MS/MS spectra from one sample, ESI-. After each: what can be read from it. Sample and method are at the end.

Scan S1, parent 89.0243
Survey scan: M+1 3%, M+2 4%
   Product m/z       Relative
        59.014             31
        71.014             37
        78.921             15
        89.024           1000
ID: Tentative composition C3H5O3-. (p = 0.89). It comes off at 8.2 min. CE 35.
Ranked candidates for C3H6O3 [M-H]-: Glyceraldehyde, O=CC(O)CO, p=0.36; 2-(hydroxymethyl)oxiran-2-ol, OCC1(O)CO1, p=0.08; 3-(hydroxymethyl)oxiran-2-ol, OCC1OC1O, p=0.05; not listed, p=0.51
Peak formulas, by exact mass: 89.024 C3H5O3- (precursor); 71.014 C3H3O2- loss of H2O; 59.014 C2H3O2- loss of CH2O

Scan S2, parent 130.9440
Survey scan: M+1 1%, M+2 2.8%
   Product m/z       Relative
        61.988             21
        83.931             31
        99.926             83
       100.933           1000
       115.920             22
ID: Likely inorganic or metal-containing ion. (p = 0.80). It comes off at 8.3 min. CE 35.

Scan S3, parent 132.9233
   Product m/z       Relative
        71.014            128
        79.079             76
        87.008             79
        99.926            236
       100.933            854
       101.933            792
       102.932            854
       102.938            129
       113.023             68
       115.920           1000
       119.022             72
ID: Likely inorganic or metal-containing ion. (p = 0.80). It comes off at 8.3 min. CE 35.

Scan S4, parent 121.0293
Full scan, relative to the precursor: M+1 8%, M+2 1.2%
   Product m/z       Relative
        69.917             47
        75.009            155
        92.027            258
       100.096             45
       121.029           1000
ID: Tentative composition C7H5O2-. (p = 0.54). It comes off at 8.3 min. CE 35.
Ranked candidates for C7H6O2 [M-H]-: 4-hydroxybenzaldehyde, O=Cc1ccc(O)cc1, p=0.32; not listed, p=0.68
Peak formulas, by exact mass: 121.029 C7H5O2- (precursor); 92.027 C6H4O-•

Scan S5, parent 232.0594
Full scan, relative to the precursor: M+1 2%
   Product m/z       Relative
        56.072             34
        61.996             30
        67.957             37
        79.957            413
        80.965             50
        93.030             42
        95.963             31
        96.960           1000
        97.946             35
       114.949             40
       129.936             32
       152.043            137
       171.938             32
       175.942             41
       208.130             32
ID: Likely inorganic or metal-containing ion. (p = 0.80). It comes off at 8.3 min. CE 35.

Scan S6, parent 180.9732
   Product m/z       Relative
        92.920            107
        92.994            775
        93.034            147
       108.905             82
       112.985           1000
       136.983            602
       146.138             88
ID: [M-H+HCOONa]- of C2HF3O2; best candidate, uncertain: Trifluoroacetic acid, O=C(O)C(F)(F)F. Another ion of the same compound would help confirm this. (p = 0.67) The spectrum may be mixed. It comes off at 8.3 min. CE 35.
Peak formulas, by exact mass: 136.983 C2HF3NaO2- loss of CO2; 112.985 C2F3O2- loss of CHNaO2

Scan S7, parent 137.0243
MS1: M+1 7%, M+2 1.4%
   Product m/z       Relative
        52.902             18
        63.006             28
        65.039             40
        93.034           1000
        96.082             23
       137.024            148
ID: [M-H]- of C7H6O3; best candidate, uncertain: Salicylic acid, O=C(O)c1ccccc1O. (p = 0.55). It comes off at 8.3 min. CE 35.
Ranked candidates for C7H6O3 [M-H]-: Salicylic acid, O=C(O)c1ccccc1O, p=0.55; 3-hydroxybenzoic acid, O=C(O)c1cccc(O)c1, p=0.08; 4-oxocyclohexa-2,5-diene-1-carboxylic acid, O=C1C=CC(C(=O)O)C=C1, p=0.06; not listed, p=0.31
Peak formulas, by exact mass: 137.024 C7H5O3- (precursor); 93.034 C6H5O- loss of CO2

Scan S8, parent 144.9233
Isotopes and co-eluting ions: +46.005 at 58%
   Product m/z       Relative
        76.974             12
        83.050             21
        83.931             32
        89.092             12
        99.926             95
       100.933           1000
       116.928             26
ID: Likely inorganic or metal-containing ion. (p = 0.80). It comes off at 8.3 min. CE 35.

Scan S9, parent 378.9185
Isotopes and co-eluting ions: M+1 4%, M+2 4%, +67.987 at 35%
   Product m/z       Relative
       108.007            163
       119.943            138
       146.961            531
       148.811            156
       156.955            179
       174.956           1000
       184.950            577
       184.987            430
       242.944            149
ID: Likely inorganic or metal-containing ion. (p = 0.80). It comes off at 8.3 min. CE 35.

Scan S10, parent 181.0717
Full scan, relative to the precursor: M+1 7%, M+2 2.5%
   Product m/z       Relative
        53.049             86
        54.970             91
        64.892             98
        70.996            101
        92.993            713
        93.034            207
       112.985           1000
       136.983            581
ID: Tentative composition C6H13O6-. Much of the strong signal is not assigned to this ion. It comes off at 8.3 min. CE 35.

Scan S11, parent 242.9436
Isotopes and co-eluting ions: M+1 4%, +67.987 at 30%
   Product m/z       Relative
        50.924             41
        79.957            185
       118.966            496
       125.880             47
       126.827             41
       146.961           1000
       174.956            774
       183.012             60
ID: Likely inorganic or metal-containing ion. A better scan would help confirm this. (p = 0.78). It comes off at 8.3 min. CE 35.

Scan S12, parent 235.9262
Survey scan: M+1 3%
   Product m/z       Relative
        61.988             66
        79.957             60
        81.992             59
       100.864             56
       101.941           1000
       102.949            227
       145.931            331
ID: Likely inorganic or metal-containing ion. (p = 0.80). It comes off at 8.3 min. CE 35.

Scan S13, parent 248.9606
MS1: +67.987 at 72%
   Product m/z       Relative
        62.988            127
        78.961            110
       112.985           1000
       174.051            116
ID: Likely inorganic or metal-containing ion. (p = 0.65). It comes off at 8.3 min. CE 35.

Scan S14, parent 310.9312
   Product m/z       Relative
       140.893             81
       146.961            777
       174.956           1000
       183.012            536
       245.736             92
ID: Likely inorganic or metal-containing ion. (p = 0.80) The spectrum may be mixed. It comes off at 8.3 min. CE 35.

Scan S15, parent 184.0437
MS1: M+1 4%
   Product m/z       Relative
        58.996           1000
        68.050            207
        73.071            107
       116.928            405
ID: Tentative composition C8H10NO2S-. A better scan would help confirm this. (p = 0.72). It comes off at 8.3 min. CE 35.
Peak formulas, by exact mass: 68.050 C4H6N-; 58.996 C2H3S-

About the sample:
Organism or sample type: Homo sapiens
Instrument: Thermo Fusion Tribrid Orbitrap
Clinical group: ulcerative colitis
Material: colon biopsy
Treatment: before FMT-AID
Sample metadata: factor: Pre-FMT; chromatography: Reversed phase; ACQUITY UPLC CSH C18 (100 x 1 mm, 1.7 um); sample source: Biopsy
Data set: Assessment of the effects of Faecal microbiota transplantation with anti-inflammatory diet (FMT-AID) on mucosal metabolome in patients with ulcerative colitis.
